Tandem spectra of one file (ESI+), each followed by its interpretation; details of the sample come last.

Spectrum(id="F1", pepmass=215.0471, charge_state="1+", mass=np.array([215.047,187.015,176.019,175.015,157.101,151.076,133.103,123.081,119.086,117.070,115.055,109.102,107.086,99.044,98.985,95.086,91.055,81.071]), i=np.array([69,87,9,100,15,14,10,18,8,19,16,9,10,8,8,24,9,14]), label=["C9H12O4P+ precursor","C7H8O4P+ loss of C2H4","","C6H8O4P+ loss of C3H4","","","","C8H11O+ loss of CHO3P","C9H11+ loss of HO4P","C9H9+ loss of H3PO4","C9H7+ loss of H5O4P","","C8H11+ loss of CHO4P","","H4O4P+ loss of C9H8","C7H11+ loss of C2HO4P","C7H7+ loss of C2H5O4P","C6H9+ loss of C3H3O4P"])
Interpretation: Ion C9H12O4P+, likely [M+H]+ of C9H11O4P; structure open. Confidence 0.86. Elutes at 3.5 min.

Spectrum(id="F2", pepmass=227.1280, charge_state="1+", mass=np.array([227.131,209.120,191.107,173.096,167.070,163.112,155.085,147.117,145.101,131.086,125.096,121.101,114.092,109.101,107.086,107.049,93.070,81.070]), i=np.array([41,22,100,61,18,24,33,35,36,18,23,25,48,33,23,21,18,23]), label=["C12H19O4+ precursor","","C12H15O2+ loss of 2 H2O","C12H13O+ loss of 3 H2O","C9H11O3+ loss of C3H8O","C11H15O+ loss of CH2O2 + H2O","C12H11+ loss of H8O4","C11H15+ loss of CH4O4","C11H13+ loss of CH6O4","C10H11+ loss of C2H8O4","C8H13O+ loss of C4H6O3","C9H13+ loss of C3H6O4","","C8H13+ loss of C4H6O4","C8H11+ loss of C4H8O4","C7H7O+ loss of C5H12O3","C7H9+ loss of C5H10O4","C6H9+ loss of C6H10O4"])
Interpretation: Ion C12H19O4+, likely [M+H]+ of C12H18O4; structure open. Confidence 0.87. Elutes at 3.5 min.

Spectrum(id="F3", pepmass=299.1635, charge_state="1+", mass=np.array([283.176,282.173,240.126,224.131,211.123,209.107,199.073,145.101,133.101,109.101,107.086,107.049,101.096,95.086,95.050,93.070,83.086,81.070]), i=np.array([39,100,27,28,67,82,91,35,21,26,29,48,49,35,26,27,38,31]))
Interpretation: Precursor loses C2H5NO2 to 224.131. Low-mass fragments fit 145.101 C11H13+, 109.101 C8H13+, 107.086 C8H11+, 107.049 C7H7O+, 101.096 C6H13O+, 95.086 C7H11+, 95.050 C6H7O+, 93.070 C7H9+, 83.086 C6H11+, 81.070 C6H9+. Elutes at 3.5 min.

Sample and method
Listed for the study as a whole: Homo sapiens, environmental samples
Mass spectrometer: Orbitrap (Q-Exactive)
Preparation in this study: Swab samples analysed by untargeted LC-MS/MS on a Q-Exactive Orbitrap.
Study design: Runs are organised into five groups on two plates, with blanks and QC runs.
Sample: material: swab
